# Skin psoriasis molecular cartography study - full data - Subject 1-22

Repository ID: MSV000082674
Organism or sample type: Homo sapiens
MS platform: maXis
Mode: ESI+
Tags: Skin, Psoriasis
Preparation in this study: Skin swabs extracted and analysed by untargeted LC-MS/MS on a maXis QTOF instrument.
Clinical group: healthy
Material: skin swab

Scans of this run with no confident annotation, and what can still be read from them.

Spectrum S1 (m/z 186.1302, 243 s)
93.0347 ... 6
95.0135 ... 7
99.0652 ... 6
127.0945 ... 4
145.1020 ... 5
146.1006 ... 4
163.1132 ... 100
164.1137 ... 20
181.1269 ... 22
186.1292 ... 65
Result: By mass alone: 145.1020 C11H13+.

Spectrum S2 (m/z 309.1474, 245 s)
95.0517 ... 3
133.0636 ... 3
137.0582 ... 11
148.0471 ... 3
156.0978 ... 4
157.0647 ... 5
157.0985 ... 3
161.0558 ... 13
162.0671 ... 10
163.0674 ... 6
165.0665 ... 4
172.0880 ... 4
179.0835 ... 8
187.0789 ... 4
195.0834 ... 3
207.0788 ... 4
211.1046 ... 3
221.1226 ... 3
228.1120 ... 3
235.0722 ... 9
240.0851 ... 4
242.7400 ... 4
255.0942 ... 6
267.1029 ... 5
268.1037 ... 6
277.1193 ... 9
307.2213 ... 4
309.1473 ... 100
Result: Tentative composition C20H21O3+.

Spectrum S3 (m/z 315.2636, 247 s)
155.1451 ... 3
212.1997 ... 100 (C13H26NO+ (loss of C4H9NO2))
213.2051 ... 16
315.2661 ... 21 (precursor)
Result: Tentative composition C17H35N2O3+. This scan alone may not settle the call. Estimated probability 0.84.

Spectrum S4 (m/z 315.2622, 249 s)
81.0725 ... 3
93.0681 ... 3
155.1481 ... 2
212.2005 ... 100 (C13H26NO+ (loss of C4H9NO2))
213.2027 ... 16
239.1106 ... 2
254.1285 ... 3
315.2632 ... 24 (precursor)
Result: Tentative composition C17H35N2O3+. This scan alone may not settle the call. Estimated probability 0.81.

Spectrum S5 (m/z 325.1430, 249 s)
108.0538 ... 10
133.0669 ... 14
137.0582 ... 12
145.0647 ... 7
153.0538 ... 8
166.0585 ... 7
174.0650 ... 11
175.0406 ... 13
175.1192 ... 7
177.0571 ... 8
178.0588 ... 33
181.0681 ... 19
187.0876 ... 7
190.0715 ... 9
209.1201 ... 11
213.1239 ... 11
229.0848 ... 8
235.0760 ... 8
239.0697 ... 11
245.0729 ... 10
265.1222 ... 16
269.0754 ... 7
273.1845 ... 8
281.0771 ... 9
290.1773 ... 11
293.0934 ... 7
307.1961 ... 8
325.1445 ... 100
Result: Tentative composition C20H21O4+. This scan alone may not settle the call.

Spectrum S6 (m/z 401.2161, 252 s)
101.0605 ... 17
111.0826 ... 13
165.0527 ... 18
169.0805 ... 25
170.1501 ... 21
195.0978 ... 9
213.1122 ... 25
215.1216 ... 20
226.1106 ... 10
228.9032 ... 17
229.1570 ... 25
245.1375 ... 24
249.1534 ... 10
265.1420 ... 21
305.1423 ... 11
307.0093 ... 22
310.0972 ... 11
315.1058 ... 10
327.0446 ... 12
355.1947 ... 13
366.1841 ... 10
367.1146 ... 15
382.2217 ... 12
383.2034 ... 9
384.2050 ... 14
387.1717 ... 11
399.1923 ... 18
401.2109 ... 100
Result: Mass differences fit H2O to 383.2034. By mass alone: 101.0605 C5H9O2+.

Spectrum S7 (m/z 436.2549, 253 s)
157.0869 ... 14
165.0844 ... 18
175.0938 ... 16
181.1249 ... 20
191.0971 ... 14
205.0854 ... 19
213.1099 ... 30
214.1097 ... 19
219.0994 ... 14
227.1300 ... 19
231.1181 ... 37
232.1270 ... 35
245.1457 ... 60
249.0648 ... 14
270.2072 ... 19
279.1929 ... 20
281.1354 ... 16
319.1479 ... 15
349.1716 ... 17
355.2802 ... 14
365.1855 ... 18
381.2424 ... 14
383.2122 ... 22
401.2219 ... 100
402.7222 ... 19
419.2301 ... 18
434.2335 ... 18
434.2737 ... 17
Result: Ion formula C20H38NO9+; adduct and structure open. This scan alone may not settle the call.

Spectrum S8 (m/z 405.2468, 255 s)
97.1002 ... 20 (C7H13+)
99.0455 ... 7
125.0960 ... 9 (C8H13O+)
152.0384 ... 11
169.0887 ... 8
171.1013 ... 11 (C9H15O3+)
183.0587 ... 9
189.1110 ... 13 (C9H17O4+)
203.1039 ... 8
213.0741 ... 7 (C10H13O5+ (loss of C10H24O3))
213.1175 ... 13
217.1411 ... 29
218.1502 ... 9
227.1266 ... 10 (C12H19O4+ (loss of C8H18O4))
245.1369 ... 100 (C12H21O5+ (loss of C8H16O3))
246.1460 ... 19
276.2055 ... 11
341.2056 ... 8
369.1648 ... 9
369.2328 ... 25
370.2132 ... 11
370.2332 ... 10
385.2430 ... 7
387.2374 ... 100 (C20H35O7+ (loss of H2O))
388.2056 ... 8
388.2463 ... 8
403.2223 ... 9
403.2621 ... 8
Result: Tentative composition C20H37O8+.

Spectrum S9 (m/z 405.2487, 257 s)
111.0843 ... 7
133.0822 ... 8
143.1076 ... 7 (C8H15O2+)
153.0867 ... 9
157.0867 ... 7 (C8H13O3+)
171.1017 ... 25 (C9H15O3+)
181.0795 ... 10
190.1128 ... 6
192.0745 ... 7
193.0799 ... 6
211.1330 ... 7 (C12H19O3+ (loss of C8H18O5))
217.1430 ... 79 (C11H21O4+ (loss of C9H16O4))
218.1445 ... 15
227.1292 ... 34 (C12H19O4+ (loss of C8H18O4))
245.1386 ... 67 (C12H21O5+ (loss of C8H16O3))
246.1403 ... 12
247.1285 ... 6
323.1254 ... 8
351.2430 ... 8
368.1178 ... 6
369.2222 ... 19
371.2192 ... 18
385.2278 ... 7
387.2376 ... 100 (C20H35O7+ (loss of H2O))
388.2321 ... 8
389.2422 ... 7
403.1865 ... 9
403.2856 ... 8
Result: Tentative composition C20H37O8+.

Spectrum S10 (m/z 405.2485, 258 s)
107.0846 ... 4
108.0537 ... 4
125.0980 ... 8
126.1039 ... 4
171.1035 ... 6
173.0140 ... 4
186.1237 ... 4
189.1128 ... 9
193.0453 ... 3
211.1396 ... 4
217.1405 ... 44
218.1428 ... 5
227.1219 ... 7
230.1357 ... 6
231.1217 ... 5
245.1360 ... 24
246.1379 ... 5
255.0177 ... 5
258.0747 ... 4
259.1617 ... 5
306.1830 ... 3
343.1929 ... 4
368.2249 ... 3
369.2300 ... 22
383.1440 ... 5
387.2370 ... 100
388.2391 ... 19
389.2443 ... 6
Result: Ion formula C20H37O8+; adduct and structure open. This scan alone may not settle the call.

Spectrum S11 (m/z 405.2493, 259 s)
97.1031 ... 11
107.0847 ... 10 (C8H11+)
125.0967 ... 6 (C8H13O+)
128.0819 ... 6
143.0722 ... 6
143.1057 ... 13 (C8H15O2+)
153.0909 ... 7 (C9H13O2+)
167.0489 ... 4
171.0965 ... 7
177.1064 ... 5
182.1009 ... 4
189.1120 ... 26 (C9H17O4+)
190.1097 ... 4
215.1412 ... 4 (C15H19O+ (loss of C5H18O7))
217.1446 ... 24 (C11H21O4+ (loss of C9H16O4))
218.1451 ... 4
227.1227 ... 20
228.1323 ... 5
231.1385 ... 5
245.1375 ... 44 (C12H21O5+ (loss of C8H16O3))
246.1375 ... 7
249.1078 ... 4
277.1769 ... 4
295.2167 ... 5
369.2287 ... 11 (C20H33O6+ (loss of 2 H2O))
387.2354 ... 100 (C20H35O7+ (loss of H2O))
388.2443 ... 12
405.2546 ... 6
Result: Tentative composition C20H37O8+.

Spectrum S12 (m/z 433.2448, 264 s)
83.0528 ... 9
103.0348 ... 5
117.0466 ... 6
125.0942 ... 22
165.0496 ... 6
171.0989 ... 10
180.0826 ... 9
189.1129 ... 14 (C9H17O4+)
190.1131 ... 10
209.1154 ... 5 (C12H17O3+)
227.1275 ... 62 (C12H19O4+)
228.1293 ... 14
229.0902 ... 7 (C7H17O8+)
245.1372 ... 100 (C12H21O5+ (loss of C9H16O4))
246.1334 ... 18
267.1254 ... 10
279.0631 ... 7
295.1903 ... 5 (C17H27O4+ (loss of C4H10O5))
357.1250 ... 8
377.2334 ... 6
381.2231 ... 7
395.2383 ... 8
396.2820 ... 6
397.2280 ... 18
413.2153 ... 10
415.2275 ... 42
417.2913 ... 5
433.2489 ... 16
Result: Tentative composition C21H37O9+.

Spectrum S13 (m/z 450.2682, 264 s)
135.0833 ... 6
171.0984 ... 12
172.1022 ... 6
181.0465 ... 5
181.0766 ... 7
189.1132 ... 15 (C9H17O4+)
190.1212 ... 9 (C12H16NO+)
191.1220 ... 5
201.0883 ... 5
224.1314 ... 7
227.1247 ... 59
228.1311 ... 7
229.1266 ... 5
231.1198 ... 5
245.1378 ... 100 (C12H21O5+)
246.1481 ... 5 (C15H20NO2+)
251.1261 ... 6
269.1119 ... 4
288.0490 ... 6
296.1606 ... 4
314.9576 ... 4
369.1176 ... 4
396.2555 ... 6
397.2233 ... 11 (C21H33O7+ (loss of 2 H2O + NH3))
415.2321 ... 63 (C21H35O8+ (loss of H2O + NH3))
416.2340 ... 19
430.2319 ... 4
433.2463 ... 15
Result: Tentative composition C21H40NO9+.

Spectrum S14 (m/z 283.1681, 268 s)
100.0448 ... 2
107.0494 ... 94 (C7H7O+ (loss of C12H16O))
108.0516 ... 3
133.0626 ... 5
147.0712 ... 2
161.0978 ... 2
173.0914 ... 2
189.1255 ... 29
191.1369 ... 3
241.1640 ... 3
283.1688 ... 100 (precursor)
Result: Ion formula C19H23O2+; adduct and structure open. This scan alone may not settle the call. Estimated probability 0.95.
Structure candidates for C19H22O2 [M+H]+, most likely first: 1-(4-hydroxyphenyl)-7-phenylheptan-3-one, O=C(CCCCc1ccccc1)CCc1ccc(O)cc1 (0.14) | something else (0.86)

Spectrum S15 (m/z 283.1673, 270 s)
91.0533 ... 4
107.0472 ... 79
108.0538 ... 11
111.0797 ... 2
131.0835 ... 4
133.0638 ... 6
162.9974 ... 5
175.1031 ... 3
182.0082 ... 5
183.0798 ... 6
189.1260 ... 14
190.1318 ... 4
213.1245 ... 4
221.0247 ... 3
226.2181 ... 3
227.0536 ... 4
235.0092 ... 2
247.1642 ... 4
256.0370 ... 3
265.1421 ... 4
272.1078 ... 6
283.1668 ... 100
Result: Ion formula C19H23O2+; adduct and structure open. This scan alone may not settle the call.

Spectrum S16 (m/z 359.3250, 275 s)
99.0523 ... 3
109.0995 ... 4
111.0846 ... 3
120.1040 ... 6
139.0773 ... 7
172.1068 ... 2
175.1169 ... 3
205.1227 ... 3
213.1037 ... 3
225.1095 ... 3
231.0542 ... 3
235.0338 ... 3
240.2316 ... 100 (C15H30NO+ (loss of C5H13NO2))
241.0745 ... 2
241.2371 ... 13
315.0891 ... 2
325.1409 ... 3
326.2417 ... 3
339.2155 ... 3
343.1076 ... 3
355.0308 ... 3
357.1590 ... 3
357.1937 ... 3
359.3282 ... 92 (precursor)
Result: Tentatively CCCCCCCCCCCC(=O)NCCC[N+](C)(C)CC(O)CO or a related isomer (C20H43N2O3, [M]+). This scan alone may not settle the call. Estimated probability 0.68.
Structure candidates for C20H43N2O3 [M]+, most likely first: CCCCCCCCCCCC(=O)NCCC[N+](C)(C)CC(O)CO (0.68) | something else (0.32)

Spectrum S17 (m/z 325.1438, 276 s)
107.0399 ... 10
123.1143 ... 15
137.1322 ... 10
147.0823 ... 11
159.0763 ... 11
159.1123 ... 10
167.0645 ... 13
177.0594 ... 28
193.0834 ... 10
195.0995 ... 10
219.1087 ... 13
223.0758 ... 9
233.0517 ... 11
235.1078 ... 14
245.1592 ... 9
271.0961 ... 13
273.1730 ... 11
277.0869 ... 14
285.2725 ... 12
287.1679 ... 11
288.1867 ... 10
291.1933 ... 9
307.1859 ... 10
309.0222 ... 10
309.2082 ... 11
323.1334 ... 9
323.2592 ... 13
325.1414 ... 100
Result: Tentative composition C20H21O4+. This scan alone may not settle the call. Much of the strong signal is not assigned to this ion.

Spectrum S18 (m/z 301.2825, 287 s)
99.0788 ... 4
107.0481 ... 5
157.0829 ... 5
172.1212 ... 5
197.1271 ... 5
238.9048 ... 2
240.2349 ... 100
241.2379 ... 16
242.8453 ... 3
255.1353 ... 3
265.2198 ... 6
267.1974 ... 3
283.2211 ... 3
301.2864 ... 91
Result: Ion formula C17H37N2O2+; adduct and structure open. This scan alone may not settle the call.

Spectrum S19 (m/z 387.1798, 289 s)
93.0693 ... 3
95.0525 ... 6
105.0708 ... 100 (C8H9+)
106.0724 ... 10
107.0823 ... 3
120.0502 ... 5
121.0643 ... 27 (C8H9O+)
147.0692 ... 3
159.1157 ... 4
165.1297 ... 4
197.0726 ... 5
225.1103 ... 5 (C12H17O4+ (loss of C10H10O2))
229.0798 ... 4
233.0900 ... 4
241.0600 ... 4
261.1267 ... 2
264.1454 ... 5
267.1214 ... 7 (C14H19O5+ (loss of C8H8O))
268.1265 ... 6
281.1025 ... 4
289.9365 ... 5
295.1247 ... 5
323.2330 ... 4
333.2472 ... 3
353.2220 ... 3
369.1638 ... 4
371.2309 ... 2
387.1826 ... 12 (precursor)
Result: C22H27O6+; most likely C22H26O6 as [M+H]+. No structure assigned. This scan alone may not settle the call. Estimated probability 0.77.
Structure candidates for C22H26O6 [M+H]+, most likely first: Cc1ccc(C2OC3COC(c4ccc(C)cc4)OC3C(C(O)CO)O2)cc1 (0.42) | Cc1ccccc1C1OC2COC(c3ccccc3C)OC2C(C(O)CO)O1 (0.06) | Cc1ccc(C2OCC(C3OC(c4ccc(C)cc4)OC3C(O)CO)O2)cc1 (0.03) | Cc1ccc(C2OCC(C(O)C(O)C3COC(c4ccc(C)cc4)O3)O2)cc1 (0.03) | something else (0.46)
